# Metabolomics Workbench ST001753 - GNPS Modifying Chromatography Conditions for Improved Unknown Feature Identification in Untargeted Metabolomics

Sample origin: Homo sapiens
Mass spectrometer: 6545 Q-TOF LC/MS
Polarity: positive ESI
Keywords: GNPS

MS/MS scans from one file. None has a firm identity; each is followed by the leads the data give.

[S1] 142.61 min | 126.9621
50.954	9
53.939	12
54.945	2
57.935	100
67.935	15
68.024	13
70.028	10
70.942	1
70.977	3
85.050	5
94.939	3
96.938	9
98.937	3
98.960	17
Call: Likely inorganic or metal-containing ion.

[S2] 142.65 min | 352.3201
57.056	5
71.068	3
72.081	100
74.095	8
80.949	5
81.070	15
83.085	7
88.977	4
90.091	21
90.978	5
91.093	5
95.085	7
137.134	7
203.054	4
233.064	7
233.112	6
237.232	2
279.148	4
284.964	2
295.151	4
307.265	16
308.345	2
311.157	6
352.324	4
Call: Tentative composition C22H42NO2+. A better scan would help confirm this.
Peak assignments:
  m/z 72.081 C4H10N+
  m/z 81.070 C6H9+
  m/z 83.085 C6H11+
  m/z 90.091 C4H12NO+
  m/z 95.085 C7H11+
  m/z 352.324 C22H42NO2+ precursor
Chance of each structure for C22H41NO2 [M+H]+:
  N-(1-hydroxybutan-2-yl)octadeca-9,12-dienamide, CCCCCC=CCC=CCCCCCCCC(=O)NC(CC)CO: 0.08
  2-(dimethylamino)ethyl (9Z,12Z)-octadeca-9,12-dienoate, CCCCCC=CCC=CCCCCCCCC(=O)OCCN(C)C: 0.07
  something else: 0.85

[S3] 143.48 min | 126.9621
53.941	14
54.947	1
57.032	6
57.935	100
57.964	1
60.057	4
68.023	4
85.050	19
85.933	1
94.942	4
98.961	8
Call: Likely inorganic or metal-containing ion.

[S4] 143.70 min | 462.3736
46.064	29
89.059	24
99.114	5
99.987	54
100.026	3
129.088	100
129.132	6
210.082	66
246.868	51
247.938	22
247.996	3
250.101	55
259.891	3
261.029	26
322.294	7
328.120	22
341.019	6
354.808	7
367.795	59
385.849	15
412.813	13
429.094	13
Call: Low-mass fragments fit 89.059 C4H9O2+, 46.064 C2H8N+. Often a marker: 89.059 (polyethylene glycol unit); isomers are possible. No confident formula. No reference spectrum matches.

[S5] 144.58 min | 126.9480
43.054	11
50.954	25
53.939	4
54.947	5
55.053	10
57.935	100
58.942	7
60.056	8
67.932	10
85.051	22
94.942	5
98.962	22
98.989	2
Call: Likely inorganic or metal-containing ion.

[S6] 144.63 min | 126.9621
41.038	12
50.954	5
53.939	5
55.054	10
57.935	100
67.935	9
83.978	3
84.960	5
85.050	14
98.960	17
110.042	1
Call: Likely inorganic or metal-containing ion.

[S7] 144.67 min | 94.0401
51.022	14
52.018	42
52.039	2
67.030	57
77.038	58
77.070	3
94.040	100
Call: Ion C4H4N3+, likely [M+H]+ of C4H3N3; structure open.
Peak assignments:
  m/z 52.018 C3H2N+ (CH2N2 lost)
  m/z 67.030 C3H3N2+ (HCN lost)
  m/z 94.040 C4H4N3+ precursor
Chance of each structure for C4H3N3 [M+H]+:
  2-cyanoethenylcyanamide, N#CC=CNC#N: 0.11
  2-(aminomethylidene)propanedinitrile, N#CC(C#N)=CN: 0.08
  1H-imidazole-5-carbonitrile, N#Cc1cnc[nH]1: 0.04
  imidazole-1-carbonitrile, N#Cn1ccnc1: 0.03
  something else: 0.74

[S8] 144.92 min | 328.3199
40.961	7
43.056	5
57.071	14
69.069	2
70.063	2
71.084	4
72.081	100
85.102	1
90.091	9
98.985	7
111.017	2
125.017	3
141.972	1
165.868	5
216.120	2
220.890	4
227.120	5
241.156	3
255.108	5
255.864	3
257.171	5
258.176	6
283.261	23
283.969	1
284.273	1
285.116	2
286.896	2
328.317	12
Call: Losses from the precursor: C2H7N to 283.261. Ranked ion formulas (unconfirmed): C20H42NO2+ (39% of fragment height). If right, neutral C20H41NO2, [M+H]+. Assuming C20H42NO2+: fragment formulas: 283.261 C18H35O2+, 90.091 C4H12NO+, 72.081 C4H10N+, 71.084 C5H11+. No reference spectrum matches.

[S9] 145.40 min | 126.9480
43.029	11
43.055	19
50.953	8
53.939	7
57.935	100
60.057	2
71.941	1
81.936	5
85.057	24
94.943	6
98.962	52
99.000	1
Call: Likely inorganic or metal-containing ion.

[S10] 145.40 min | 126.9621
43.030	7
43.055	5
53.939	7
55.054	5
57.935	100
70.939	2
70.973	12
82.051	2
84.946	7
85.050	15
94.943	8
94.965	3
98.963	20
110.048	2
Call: Likely inorganic or metal-containing ion.

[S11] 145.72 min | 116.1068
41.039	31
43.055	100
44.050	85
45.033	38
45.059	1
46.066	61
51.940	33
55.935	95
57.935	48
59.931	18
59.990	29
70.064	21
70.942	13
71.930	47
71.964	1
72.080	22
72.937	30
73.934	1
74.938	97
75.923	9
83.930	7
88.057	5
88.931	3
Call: Composition C6H14NO+; not identified further. Much of the strong signal is not assigned to this ion.

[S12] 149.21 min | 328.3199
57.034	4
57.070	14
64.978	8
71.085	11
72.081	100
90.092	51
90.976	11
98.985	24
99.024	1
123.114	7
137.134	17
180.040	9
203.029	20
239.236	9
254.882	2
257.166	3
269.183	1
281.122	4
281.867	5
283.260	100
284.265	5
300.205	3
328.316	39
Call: Tentative composition C20H42NO2+. This spectrum alone may not be enough to confirm it.
Peak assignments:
  m/z 57.070 C4H9+
  m/z 71.085 C5H11+
  m/z 72.081 C4H10N+
  m/z 90.092 C4H12NO+
  m/z 239.236 C16H31O+ (C4H11NO lost)
Chance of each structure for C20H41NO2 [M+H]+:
  1-(dimethylamino)ethyl hexadecanoate, CCCCCCCCCCCCCCCC(=O)OC(C)N(C)C: 0.10
  2-(dimethylamino)ethyl hexadecanoate, CCCCCCCCCCCCCCCC(=O)OCCN(C)C: 0.08
  something else: 0.82

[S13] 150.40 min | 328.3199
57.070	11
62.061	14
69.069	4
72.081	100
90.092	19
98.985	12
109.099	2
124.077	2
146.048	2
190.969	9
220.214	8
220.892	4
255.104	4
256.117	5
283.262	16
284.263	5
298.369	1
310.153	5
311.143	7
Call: Losses from the precursor: C2H7N to 283.262. Ranked ion formulas (unconfirmed): C20H42NO2+ (45% of fragment height). If right, neutral C20H41NO2, [M+H]+. Assuming C20H42NO2+: fragment formulas: 283.262 C18H35O2+, 90.092 C4H12NO+, 72.081 C4H10N+, 69.069 C5H9+, 57.070 C4H9+. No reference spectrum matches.

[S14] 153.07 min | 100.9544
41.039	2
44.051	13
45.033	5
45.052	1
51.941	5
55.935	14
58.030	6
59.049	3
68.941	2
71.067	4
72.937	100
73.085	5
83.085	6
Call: No confident formula. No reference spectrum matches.

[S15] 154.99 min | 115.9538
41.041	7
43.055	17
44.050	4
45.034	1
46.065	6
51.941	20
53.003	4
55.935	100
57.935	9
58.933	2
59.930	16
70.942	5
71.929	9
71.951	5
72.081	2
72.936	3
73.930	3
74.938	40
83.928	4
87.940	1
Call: Likely inorganic or metal-containing ion.

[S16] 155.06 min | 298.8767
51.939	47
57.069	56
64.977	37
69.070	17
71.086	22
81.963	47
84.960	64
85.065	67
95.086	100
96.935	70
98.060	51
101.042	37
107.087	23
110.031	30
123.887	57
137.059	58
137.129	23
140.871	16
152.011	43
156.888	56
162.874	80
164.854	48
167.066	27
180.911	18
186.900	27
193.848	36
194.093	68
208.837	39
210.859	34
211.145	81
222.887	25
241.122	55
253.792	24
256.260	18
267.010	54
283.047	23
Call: Low-mass fragments fit 98.060 C5H8NO+, 95.086 C7H11+, 71.086 C5H11+, 69.070 C5H9+, 57.069 C4H9+. No confident formula. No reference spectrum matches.
